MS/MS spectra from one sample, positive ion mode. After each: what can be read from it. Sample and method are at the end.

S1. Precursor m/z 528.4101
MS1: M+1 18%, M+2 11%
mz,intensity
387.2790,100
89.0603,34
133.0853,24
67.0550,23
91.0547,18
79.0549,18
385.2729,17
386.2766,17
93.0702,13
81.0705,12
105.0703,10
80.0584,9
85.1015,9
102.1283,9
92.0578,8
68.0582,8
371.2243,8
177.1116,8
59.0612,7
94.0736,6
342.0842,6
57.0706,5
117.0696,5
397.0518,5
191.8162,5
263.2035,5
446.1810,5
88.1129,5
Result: The ion is C26H58NO9+. This scan alone may not settle the call. Retention 59 s. CE 40.

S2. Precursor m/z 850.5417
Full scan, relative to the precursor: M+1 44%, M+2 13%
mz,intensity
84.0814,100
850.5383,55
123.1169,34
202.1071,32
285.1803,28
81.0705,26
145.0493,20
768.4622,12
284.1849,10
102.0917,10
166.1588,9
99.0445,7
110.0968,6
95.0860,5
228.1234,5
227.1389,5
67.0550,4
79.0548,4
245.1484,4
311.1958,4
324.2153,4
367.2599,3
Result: By mass alone: 166.1588 C11H20N+, 123.1169 C9H15+, 110.0968 C7H12N+, 99.0445 C5H7O2+, 95.0860 C7H11+, 84.0814 C5H10N+, 81.0705 C6H9+. Often a marker: 84.0814 (lysine or pipecolate immonium); isomers are possible. Formula: undetermined. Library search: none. Retention 59 s. CE 40.

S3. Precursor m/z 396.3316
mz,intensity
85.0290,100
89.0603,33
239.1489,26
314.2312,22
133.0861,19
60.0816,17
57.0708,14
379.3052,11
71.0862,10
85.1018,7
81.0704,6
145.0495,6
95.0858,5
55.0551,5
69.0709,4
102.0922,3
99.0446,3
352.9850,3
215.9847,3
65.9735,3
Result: [M+NH4]+ of C20H42O6; a weak lead is 2-[2-[2-[2-(2-decoxyethoxy)ethoxy]ethoxy]ethoxy]ethanol, CCCCCCCCCCOCCOCCOCCOCCOCCO or something close to it. Likely class: Organooxygen compounds. This scan alone may not settle the call. The spectrum may be mixed. Retention 61 s. CE 40.
Chance of each structure for C20H42O6 [M+NH4]+: 37% 2-[2-[2-[2-(2-decoxyethoxy)ethoxy]ethoxy]ethoxy]ethanol, CCCCCCCCCCOCCOCCOCCOCCOCCO | 5% CCCCCCC(C)CCOCCOCCOCCOCCOCCO | 58% other
Peak formulas, by exact mass: 379.3052 C20H43O6+ loss of NH3 | 239.1489 C10H23O6+ | 145.0495 C6H9O4+ | 133.0861 C6H13O3+ | 95.0858 C7H11+ | 89.0603 C4H9O2+ | 85.1018 C6H13+ | 85.0290 C4H5O2+ | 81.0704 C6H9+ | 71.0862 C5H11+ | 57.0708 C4H9+ | 55.0551 C4H7+

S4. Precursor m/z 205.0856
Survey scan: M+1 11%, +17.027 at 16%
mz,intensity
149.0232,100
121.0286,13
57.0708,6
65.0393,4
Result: [M+H-H2O]+ of C12H14O4, probably Monobutyl phthalate, CCCCOC(=O)c1ccccc1C(=O)O. Retention 59 s. CE 40.
Chance of each structure for C12H14O4 [M+H-H2O]+: 82% Monobutyl phthalate, CCCCOC(=O)c1ccccc1C(=O)O | 18% other
Peak formulas, by exact mass: 149.0232 C8H5O3+ (*C(=O)c1ccccc1C(=O)O) | 121.0286 C7H5O2+ (*c1ccccc1C(=O)O) | 57.0708 C4H9+ (*CCCC)

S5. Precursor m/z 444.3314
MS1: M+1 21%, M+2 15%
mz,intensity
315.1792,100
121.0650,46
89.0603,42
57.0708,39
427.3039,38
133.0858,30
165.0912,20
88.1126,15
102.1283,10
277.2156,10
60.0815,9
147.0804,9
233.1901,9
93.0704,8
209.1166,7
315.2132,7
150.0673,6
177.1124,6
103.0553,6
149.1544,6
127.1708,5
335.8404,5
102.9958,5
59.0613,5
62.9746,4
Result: The ion is C24H46NO6+. Retention 60 s. CE 40.
Peak formulas, by exact mass: 233.1901 C16H25O+ | 165.0912 C10H13O2+ | 147.0804 C10H11O+ | 121.0650 C8H9O+ | 103.0553 C8H7+ | 93.0704 C7H9+ | 57.0708 C4H9+

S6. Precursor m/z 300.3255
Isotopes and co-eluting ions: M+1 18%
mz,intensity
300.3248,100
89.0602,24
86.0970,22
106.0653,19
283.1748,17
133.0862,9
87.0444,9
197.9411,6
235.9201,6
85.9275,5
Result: By mass alone: 89.0602 C4H9O2+, 87.0444 C4H7O2+, 86.0970 C5H12N+. Often a marker: 89.0602 (polyethylene glycol unit), 86.0970 (leucine or isoleucine immonium); isomers are possible. Formula: undetermined. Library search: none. Retention 59 s. CE 40.

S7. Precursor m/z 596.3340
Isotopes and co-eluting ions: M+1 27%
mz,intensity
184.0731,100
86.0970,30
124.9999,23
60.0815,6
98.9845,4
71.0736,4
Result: Ranked ion formulas (unconfirmed): C31H51NO8P+ 0.64. If right, neutral C31H50NO8P, [M+H]+. Under C31H51NO8P+: main product ions: 184.0731 C5H15NO4P+, 124.9999 C2H6O4P+, 86.0970 C5H12N+, 60.0815 C3H10N+. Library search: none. Retention 59 s. CE 40.

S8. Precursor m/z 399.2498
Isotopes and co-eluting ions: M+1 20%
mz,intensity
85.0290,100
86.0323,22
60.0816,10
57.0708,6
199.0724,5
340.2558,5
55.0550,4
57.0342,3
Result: [M+H]+ of C18H39O7P, probably Tri(butoxyethyl)phosphate, CCCCOCCOP(=O)(OCCOCCCC)OCCOCCCC. This scan alone may not settle the call. Retention 59 s. CE 40.
Chance of each structure for C18H39O7P [M+H]+: 88% Tri(butoxyethyl)phosphate, CCCCOCCOP(=O)(OCCOCCCC)OCCOCCCC | 12% other
Peak formulas, by exact mass: 85.0290 C4H5O2+ | 57.0708 C4H9+ (*CCCC)

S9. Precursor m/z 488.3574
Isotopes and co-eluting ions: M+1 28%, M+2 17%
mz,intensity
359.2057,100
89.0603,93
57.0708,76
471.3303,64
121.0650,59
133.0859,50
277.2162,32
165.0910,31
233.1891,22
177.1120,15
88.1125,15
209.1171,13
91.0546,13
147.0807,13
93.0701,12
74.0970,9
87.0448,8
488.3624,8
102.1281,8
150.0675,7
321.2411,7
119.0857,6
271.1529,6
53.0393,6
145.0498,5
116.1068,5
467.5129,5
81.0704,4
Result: [M+NH4]+ of C26H46O7, probably CC(C)(C)CC(C)(C)c1ccc(OCCOCCOCCOCCOCCOCCO)cc1. Retention 58 s. CE 40.
Chance of each structure for C26H46O7 [M+NH4]+: 78% CC(C)(C)CC(C)(C)c1ccc(OCCOCCOCCOCCOCCOCCO)cc1 | 22% other
Peak formulas, by exact mass: 488.3624 C26H50NO7+ (precursor) | 359.2057 C18H31O7+ (*c1ccc(OCCOCCOCCOCCOCCOCCO)cc1) | 209.1171 C12H17O3+ | 165.0910 C10H13O2+ | 147.0807 C10H11O+ | 145.0498 C6H9O4+ | 121.0650 C8H9O+ | 119.0857 C9H11+ | 93.0701 C7H9+ | 91.0546 C7H7+ | 87.0448 C4H7O2+ | 81.0704 C6H9+ | 57.0708 C4H9+ (*C(C)(C)C) | 53.0393 C4H5+

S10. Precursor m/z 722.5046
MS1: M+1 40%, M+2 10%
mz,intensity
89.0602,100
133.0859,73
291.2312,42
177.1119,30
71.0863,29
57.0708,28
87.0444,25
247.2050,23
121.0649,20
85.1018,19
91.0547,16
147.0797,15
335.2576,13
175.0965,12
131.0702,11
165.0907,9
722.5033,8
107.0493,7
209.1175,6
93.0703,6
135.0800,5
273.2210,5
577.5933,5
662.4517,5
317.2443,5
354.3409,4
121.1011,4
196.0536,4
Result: [M+NH4]+ of C37H68O12; a weak lead is CCCCCCCCCc1ccc(OCCOCCOCCOCCOCCOCCOCCOCCOCCOCCOCCO)cc1 or something close to it. Retention 62 s. CE 40.
Chance of each structure for C37H68O12 [M+NH4]+: 37% CCCCCCCCCc1ccc(OCCOCCOCCOCCOCCOCCOCCOCCOCCOCCOCCO)cc1 | 11% CCCCCCC(C)(C)c1ccc(OCCOCCOCCOCCOCCOCCOCCOCCOCCOCCOCCO)cc1 | 6% CCC(C)CCC(CC)c1ccc(OCCOCCOCCOCCOCCOCCOCCOCCOCCOCCOCCO)cc1 | 46% other
Peak formulas, by exact mass: 722.5033 C37H72NO12+ (precursor) | 662.4517 C34H64NO11+ loss of C3H8O | 335.2576 C21H35O3+ | 291.2312 C19H31O2+ | 273.2210 C19H29O+ | 247.2050 C17H27O+ | 209.1175 C12H17O3+ | 177.1119 C8H17O4+ | 175.0965 C8H15O4+ | 165.0907 C10H13O2+ | 135.0800 C9H11O+ | 133.0859 C6H13O3+ | 131.0702 C6H11O3+ | 121.1011 C9H13+ | 121.0649 C8H9O+ | 107.0493 C7H7O+ | 93.0703 C7H9+ | 91.0547 C7H7+ | 89.0602 C4H9O2+ | 87.0444 C4H7O2+ | 85.1018 C6H13+ | 71.0863 C5H11+ | 57.0708 C4H9+

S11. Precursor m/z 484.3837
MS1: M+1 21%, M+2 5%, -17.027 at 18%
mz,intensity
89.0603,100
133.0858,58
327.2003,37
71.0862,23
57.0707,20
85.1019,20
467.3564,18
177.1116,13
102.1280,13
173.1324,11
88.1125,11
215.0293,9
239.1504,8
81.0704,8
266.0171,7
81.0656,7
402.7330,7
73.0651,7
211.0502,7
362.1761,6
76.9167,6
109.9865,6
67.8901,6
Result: [M+NH4]+ of C24H50O8; a weak lead is CCCCCCCCCCOCCOCCOCCOCCOCCOCCOCCO or something close to it. Retention 59 s. CE 40.
Chance of each structure for C24H50O8 [M+NH4]+: 63% CCCCCCCCCCOCCOCCOCCOCCOCCOCCOCCO | 37% other
Peak formulas, by exact mass: 239.1504 C10H23O6+ | 173.1324 C13H17+ | 133.0858 C6H13O3+ | 89.0603 C4H9O2+ | 85.1019 C6H13+ | 81.0704 C6H9+ | 73.0651 C4H9O+ | 71.0862 C5H11+ | 57.0707 C4H9+

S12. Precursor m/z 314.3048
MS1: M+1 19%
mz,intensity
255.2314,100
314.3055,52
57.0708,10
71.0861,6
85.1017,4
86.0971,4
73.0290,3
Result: [M]+ of C19H40NO2; a weak lead is trimethyl(2-tetradecanoyloxyethyl)azanium, CCCCCCCCCCCCCC(=O)OCC[N+](C)(C)C or something close to it. Retention 61 s. CE 40.
Chance of each structure for C19H40NO2 [M]+: 54% trimethyl(2-tetradecanoyloxyethyl)azanium, CCCCCCCCCCCCCC(=O)OCC[N+](C)(C)C | 46% other
Peak formulas, by exact mass: 314.3055 C19H40NO2+ (precursor) | 255.2314 C16H31O2+ loss of C3H9N | 86.0971 C5H12N+ | 85.1017 C6H13+ | 71.0861 C5H11+ | 57.0708 C4H9+

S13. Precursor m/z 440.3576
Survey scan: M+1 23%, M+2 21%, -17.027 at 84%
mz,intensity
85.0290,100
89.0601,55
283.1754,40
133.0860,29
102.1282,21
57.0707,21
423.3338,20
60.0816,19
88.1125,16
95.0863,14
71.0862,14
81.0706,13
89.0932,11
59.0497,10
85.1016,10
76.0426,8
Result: The ion is C22H50NO7+. Likely class: Organooxygen compounds. This scan alone may not settle the call. Retention 61 s. CE 40.
Peak formulas, by exact mass: 423.3338 C22H47O7+ loss of NH3 | 283.1754 C12H27O7+ | 133.0860 C6H13O3+ | 95.0863 C7H11+ | 89.0601 C4H9O2+ | 85.1016 C6H13+ | 85.0290 C4H5O2+ | 81.0706 C6H9+ | 71.0862 C5H11+ | 59.0497 C3H7O+ | 57.0707 C4H9+

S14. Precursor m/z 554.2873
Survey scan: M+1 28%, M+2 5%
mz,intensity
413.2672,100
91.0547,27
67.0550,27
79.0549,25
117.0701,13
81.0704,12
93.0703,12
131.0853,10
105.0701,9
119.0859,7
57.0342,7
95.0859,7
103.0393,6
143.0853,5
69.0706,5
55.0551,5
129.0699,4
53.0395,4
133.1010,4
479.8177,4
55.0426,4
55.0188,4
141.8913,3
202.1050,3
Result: Ranked ion formulas (unconfirmed): C28H45NO8P+ 0.50. If right, neutral C28H44NO8P, [M+H]+. Under C28H45NO8P+: peaks explained: 143.0853 C11H11+, 131.0853 C10H11+, 129.0699 C10H9+, 119.0859 C9H11+, 117.0701 C9H9+, 105.0701 C8H9+, 103.0393 C4H7O3+, 95.0859 C7H11+, 93.0703 C7H9+, 91.0547 C7H7+, 81.0704 C6H9+, 79.0549 C6H7+, 69.0706 C5H9+, 67.0550 C5H7+, 57.0342 C3H5O+, 55.0551 C4H7+, 53.0395 C4H5+. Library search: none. Retention 62 s. CE 40.

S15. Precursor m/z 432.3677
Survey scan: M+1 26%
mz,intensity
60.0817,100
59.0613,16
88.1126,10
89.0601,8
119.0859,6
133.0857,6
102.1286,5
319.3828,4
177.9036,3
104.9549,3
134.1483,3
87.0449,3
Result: By mass alone: 119.0859 C9H11+, 89.0601 C4H9O2+, 88.1126 C5H14N+, 60.0817 C3H10N+. Ranked ion formulas (unconfirmed): C24H50NO5+ 0.87. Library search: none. Retention 60 s. CE 40.

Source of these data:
Sample origin: Mus musculus
MS platform: Thermo Q Exactive Plus Orbitrap
This injection: material: heart; genotype: Fgf21 floxed control (wild type); method: positive ion mode, reversed phase C18; treatment: transverse aortic constriction; time: 3 days post-surgery; sample source: Heart
Data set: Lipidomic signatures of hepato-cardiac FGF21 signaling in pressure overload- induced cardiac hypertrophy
